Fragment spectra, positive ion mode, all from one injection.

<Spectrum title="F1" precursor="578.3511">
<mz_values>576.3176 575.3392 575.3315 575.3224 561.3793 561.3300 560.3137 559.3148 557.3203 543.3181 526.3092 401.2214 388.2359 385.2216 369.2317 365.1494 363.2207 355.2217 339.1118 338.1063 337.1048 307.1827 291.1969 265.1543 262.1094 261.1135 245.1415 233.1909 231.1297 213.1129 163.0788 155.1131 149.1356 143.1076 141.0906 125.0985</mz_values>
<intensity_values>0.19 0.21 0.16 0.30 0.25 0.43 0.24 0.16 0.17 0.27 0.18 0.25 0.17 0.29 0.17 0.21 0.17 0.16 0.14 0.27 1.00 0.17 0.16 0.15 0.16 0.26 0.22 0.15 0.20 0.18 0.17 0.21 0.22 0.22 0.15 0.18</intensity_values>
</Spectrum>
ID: Precursor loses NH3 to 561.3300, H2O + NH3 to 543.3181. Low-mass fragments fit 125.0985 C8H13O+. Eluted at 303 s.

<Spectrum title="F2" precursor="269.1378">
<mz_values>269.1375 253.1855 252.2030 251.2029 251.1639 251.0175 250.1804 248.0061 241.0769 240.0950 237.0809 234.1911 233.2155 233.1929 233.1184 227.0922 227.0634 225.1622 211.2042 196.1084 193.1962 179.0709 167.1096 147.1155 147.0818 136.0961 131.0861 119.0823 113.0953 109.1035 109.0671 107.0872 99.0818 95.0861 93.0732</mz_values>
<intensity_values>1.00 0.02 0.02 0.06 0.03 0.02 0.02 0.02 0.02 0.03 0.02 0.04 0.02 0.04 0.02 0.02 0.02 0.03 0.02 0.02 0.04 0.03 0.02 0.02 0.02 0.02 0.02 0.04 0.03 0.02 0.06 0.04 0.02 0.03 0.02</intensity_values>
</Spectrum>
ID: Best ion formula, uncertain: C12H22NaO5+. This ion alone may not settle the call. Eluted at 291 s.

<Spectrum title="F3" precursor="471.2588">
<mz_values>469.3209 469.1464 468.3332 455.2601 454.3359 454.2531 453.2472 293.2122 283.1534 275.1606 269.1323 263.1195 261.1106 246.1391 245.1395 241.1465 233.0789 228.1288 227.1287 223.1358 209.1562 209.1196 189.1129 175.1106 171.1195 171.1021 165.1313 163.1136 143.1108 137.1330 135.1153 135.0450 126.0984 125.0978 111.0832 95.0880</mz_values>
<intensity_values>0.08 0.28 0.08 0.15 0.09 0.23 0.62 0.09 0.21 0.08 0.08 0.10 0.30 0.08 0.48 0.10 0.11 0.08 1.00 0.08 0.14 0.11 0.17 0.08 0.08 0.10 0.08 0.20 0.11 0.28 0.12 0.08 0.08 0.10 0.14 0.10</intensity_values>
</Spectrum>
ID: Fragments: 283.1534 C15H23O5+, 245.1395 C12H21O5+, 227.1287 C12H19O4+, 189.1129 C9H17O4+, 163.1136 C11H15O+, 137.1330 C10H17+. Best ion formula, uncertain: C24H39O9+. (p = 0.61). Eluted at 287 s.

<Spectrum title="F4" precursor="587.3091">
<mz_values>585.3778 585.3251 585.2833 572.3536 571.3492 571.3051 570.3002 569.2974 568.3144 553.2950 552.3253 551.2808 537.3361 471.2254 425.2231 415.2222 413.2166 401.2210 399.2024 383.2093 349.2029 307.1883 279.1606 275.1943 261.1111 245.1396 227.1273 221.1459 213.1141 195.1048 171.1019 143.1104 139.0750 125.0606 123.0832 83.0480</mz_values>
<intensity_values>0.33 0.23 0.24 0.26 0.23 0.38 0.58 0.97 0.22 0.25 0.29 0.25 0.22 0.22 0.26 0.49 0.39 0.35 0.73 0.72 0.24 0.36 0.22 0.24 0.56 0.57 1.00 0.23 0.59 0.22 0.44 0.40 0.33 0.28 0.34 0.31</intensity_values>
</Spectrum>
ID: Formula candidates: C27H48NaO12+ (83% of fragment height); C31H48NaO7S+ (88% of fragment height). The first would be C27H48O12 as [M+Na]+. Precursor loses H2O to 569.2974. Low-mass fragments fit 123.0832 C8H11O+. Eluted at 297 s.

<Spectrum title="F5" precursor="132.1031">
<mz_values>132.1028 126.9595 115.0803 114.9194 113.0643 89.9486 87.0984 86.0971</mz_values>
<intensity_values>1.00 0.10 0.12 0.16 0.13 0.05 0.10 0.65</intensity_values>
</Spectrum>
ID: Likely formula C6H13NO2 ([M+H]+, ion C6H14NO2+). This scan alone may not settle the call. (p = 0.92). Eluted at 289 s.
Ranked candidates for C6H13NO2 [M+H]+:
Leucine, CC(C)CC(N)C(=O)O 0.45
Isoleucine, CCC(C)C(N)C(=O)O 0.07
other 0.48

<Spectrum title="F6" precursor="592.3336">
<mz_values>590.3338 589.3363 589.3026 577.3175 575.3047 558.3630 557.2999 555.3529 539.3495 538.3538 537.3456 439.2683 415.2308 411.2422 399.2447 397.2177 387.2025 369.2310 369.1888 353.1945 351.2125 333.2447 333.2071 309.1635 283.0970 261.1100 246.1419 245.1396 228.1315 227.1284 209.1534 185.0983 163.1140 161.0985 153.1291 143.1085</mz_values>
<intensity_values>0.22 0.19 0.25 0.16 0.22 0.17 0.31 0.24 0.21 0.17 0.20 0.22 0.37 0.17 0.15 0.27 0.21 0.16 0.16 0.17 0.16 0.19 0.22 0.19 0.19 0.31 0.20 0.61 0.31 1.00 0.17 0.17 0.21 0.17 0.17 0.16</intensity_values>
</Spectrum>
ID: Precursor loses NH3 to 575.3047, H2O + NH3 to 557.2999. Eluted at 296 s.

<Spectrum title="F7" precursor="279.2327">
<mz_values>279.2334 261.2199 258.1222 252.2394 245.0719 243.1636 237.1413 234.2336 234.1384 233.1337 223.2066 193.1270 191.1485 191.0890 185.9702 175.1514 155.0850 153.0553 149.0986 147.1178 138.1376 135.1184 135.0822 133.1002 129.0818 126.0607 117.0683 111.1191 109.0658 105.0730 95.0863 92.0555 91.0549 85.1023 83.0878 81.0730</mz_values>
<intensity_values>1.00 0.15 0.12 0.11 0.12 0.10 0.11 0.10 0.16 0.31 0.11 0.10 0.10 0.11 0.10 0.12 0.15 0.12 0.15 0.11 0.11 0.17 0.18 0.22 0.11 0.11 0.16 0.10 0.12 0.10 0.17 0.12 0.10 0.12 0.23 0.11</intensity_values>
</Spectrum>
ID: Composition C18H31O2+; not identified further. This scan alone may not settle the call. Eluted at 294 s.

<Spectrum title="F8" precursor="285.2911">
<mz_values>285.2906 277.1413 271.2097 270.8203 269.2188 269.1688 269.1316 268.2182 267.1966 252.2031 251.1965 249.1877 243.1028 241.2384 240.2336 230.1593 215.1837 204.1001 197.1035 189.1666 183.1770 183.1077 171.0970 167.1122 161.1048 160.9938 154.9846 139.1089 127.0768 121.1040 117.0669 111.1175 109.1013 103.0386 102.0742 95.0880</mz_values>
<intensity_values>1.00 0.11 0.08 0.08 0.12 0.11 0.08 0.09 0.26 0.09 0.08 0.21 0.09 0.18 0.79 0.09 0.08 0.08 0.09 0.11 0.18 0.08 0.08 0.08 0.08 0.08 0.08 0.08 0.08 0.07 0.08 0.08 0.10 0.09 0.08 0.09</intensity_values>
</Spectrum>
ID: Composition C17H37N2O+; not identified further. This scan alone may not settle the call. Eluted at 291 s.

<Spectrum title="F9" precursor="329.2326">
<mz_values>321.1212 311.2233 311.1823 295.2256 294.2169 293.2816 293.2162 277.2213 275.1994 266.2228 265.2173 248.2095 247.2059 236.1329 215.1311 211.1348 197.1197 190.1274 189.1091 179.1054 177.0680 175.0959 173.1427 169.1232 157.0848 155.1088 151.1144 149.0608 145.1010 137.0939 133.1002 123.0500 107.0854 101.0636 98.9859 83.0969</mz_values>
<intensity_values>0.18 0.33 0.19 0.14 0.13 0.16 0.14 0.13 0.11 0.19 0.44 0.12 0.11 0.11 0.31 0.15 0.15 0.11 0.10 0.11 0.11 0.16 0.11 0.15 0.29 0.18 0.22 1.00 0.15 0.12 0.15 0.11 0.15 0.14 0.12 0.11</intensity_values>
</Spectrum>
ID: Best ion formula, uncertain: C18H33O5+. This scan alone may not settle the call. Eluted at 298 s.

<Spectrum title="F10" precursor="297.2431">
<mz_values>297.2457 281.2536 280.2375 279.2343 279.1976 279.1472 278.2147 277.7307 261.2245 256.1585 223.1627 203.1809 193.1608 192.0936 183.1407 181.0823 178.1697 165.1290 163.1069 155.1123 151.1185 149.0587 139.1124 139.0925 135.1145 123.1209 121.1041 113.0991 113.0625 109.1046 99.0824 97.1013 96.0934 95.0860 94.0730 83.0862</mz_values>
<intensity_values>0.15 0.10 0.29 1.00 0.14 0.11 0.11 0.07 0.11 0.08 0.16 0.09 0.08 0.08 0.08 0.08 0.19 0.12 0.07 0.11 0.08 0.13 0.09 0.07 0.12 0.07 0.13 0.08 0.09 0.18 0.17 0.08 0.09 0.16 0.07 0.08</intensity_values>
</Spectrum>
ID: Composition C18H33O3+; not identified further. Eluted at 291 s.

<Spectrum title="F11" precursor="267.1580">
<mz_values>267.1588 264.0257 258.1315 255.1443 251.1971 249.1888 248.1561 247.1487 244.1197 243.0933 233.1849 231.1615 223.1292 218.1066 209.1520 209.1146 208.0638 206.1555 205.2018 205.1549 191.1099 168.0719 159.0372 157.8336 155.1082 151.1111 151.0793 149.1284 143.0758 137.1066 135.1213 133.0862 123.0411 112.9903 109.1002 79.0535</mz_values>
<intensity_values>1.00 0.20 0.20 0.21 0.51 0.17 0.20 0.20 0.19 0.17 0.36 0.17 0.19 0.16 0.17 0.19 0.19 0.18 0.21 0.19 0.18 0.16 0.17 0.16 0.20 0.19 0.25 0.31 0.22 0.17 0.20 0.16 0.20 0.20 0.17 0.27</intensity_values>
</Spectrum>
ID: Best ion formula, uncertain: C13H24NaO4+. This ion alone may not settle the call. Much of the strong signal is not assigned to this ion. Eluted at 301 s.

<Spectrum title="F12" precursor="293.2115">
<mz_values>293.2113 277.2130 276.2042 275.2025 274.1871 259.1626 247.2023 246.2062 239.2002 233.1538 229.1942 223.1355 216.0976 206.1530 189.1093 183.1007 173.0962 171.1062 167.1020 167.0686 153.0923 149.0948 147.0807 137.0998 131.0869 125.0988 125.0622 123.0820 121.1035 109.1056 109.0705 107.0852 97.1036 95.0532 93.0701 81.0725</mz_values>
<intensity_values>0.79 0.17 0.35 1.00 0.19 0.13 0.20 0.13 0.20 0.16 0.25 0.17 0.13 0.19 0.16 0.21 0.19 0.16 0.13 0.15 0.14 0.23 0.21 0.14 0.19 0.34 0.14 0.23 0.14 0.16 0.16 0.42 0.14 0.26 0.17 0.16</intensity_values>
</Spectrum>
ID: Fragments: 275.2025 C18H27O2+, 125.0988 C8H13O+, 107.0852 C8H11+. Best ion formula, uncertain: C18H29O3+. Eluted at 293 s.

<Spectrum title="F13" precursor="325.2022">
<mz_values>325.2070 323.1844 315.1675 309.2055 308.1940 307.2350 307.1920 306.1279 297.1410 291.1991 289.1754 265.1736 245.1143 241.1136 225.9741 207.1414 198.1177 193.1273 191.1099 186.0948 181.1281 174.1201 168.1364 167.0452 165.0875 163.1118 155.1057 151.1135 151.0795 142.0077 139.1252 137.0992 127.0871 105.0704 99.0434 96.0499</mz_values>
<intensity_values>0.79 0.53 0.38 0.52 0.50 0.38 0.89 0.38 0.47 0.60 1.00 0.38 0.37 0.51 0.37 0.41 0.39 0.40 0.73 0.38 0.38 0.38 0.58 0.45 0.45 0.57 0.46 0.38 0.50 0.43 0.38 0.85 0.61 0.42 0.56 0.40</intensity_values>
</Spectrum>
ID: Best ion formula, uncertain: C18H29O5+. The call may need more than this one scan. Much of the strong signal is not assigned to this ion. Eluted at 301 s.

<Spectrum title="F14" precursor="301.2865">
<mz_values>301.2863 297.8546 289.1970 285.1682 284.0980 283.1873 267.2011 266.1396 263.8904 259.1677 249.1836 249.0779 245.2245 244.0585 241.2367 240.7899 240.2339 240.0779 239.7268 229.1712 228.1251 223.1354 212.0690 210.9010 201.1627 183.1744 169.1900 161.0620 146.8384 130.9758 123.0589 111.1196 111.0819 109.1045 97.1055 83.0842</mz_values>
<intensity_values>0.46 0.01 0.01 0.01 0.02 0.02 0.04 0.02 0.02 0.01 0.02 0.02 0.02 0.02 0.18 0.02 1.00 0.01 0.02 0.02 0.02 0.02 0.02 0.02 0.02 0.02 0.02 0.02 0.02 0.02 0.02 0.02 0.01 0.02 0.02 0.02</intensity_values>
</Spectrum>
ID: Likely formula C17H36N2O2 ([M+H]+, ion C17H37N2O2+). This scan alone may not settle the call. (p = 0.74). Eluted at 289 s.
Ranked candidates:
lauramidopropyl dimethylamine oxide, CCCCCCCCCCCC(=O)NCCC[N+](C)(C)[O-] as [M+H]+ 0.27
N-[3-(1-hydroxyethylamino)propyl]dodecanamide, CCCCCCCCCCCC(=O)NCCCNC(C)O as [M+H]+ 0.05
N-[3-(2-hydroxyethylamino)propyl]dodecanamide, CCCCCCCCCCCC(=O)NCCCNCCO as [M+H]+ 0.04
3-(dodecanoylamino)propyl-hydroxy-dimethylazanium, CCCCCCCCCCCC(=O)NCCC[N+](C)(C)O as [M]+ 0.04
N-[2-(2-hydroxyethylamino)ethyl]tridecanamide, CCCCCCCCCCCCC(=O)NCCNCCO as [M+H]+ 0.03
other 0.57

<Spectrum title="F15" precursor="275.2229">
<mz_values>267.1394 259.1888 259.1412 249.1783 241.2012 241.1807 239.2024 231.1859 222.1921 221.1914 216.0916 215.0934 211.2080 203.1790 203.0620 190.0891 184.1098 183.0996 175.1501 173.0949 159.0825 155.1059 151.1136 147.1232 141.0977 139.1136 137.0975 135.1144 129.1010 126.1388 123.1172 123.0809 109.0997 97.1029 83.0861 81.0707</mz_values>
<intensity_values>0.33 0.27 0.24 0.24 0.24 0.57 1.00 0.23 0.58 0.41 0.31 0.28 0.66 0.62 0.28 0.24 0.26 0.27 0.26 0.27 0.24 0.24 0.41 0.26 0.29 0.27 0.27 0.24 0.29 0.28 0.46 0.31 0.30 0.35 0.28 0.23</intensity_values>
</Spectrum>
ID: Formula candidates: C15H31O4+ (60% of fragment height). Precursor loses 2 H2O to 239.2024, 3 H2O to 221.1914, CH2O2 + H2O to 211.2080. Low-mass fragments fit 97.1029 C7H13+, 83.0861 C6H11+. Eluted at 295 s.

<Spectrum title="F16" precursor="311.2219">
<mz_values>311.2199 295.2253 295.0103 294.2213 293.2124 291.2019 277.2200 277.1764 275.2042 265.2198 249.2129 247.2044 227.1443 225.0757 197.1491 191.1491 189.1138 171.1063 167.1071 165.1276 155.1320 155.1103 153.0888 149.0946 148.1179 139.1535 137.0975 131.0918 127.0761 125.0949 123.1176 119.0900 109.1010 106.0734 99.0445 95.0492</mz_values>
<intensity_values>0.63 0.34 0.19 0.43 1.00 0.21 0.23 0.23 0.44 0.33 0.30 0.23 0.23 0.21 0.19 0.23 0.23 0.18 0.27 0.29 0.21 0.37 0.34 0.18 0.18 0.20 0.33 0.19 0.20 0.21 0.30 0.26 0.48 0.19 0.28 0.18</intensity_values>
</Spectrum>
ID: Formula candidates: C18H31O4+ (67% of fragment height). Assuming C18H31O4+: assigned ions: 293.2124 C18H29O3+, 109.1010 C8H13+. Precursor loses H2O to 293.2124, CH2O2 + H2O to 247.2044. Eluted at 295 s.

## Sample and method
Sample origin: Homo sapiens
Mass spectrometer: maXis
Preparation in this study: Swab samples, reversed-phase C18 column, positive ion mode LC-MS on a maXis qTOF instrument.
Method: C18 column, positive mode, maXis
Material: skin swab, navel
Project: Surferbiome Morocco
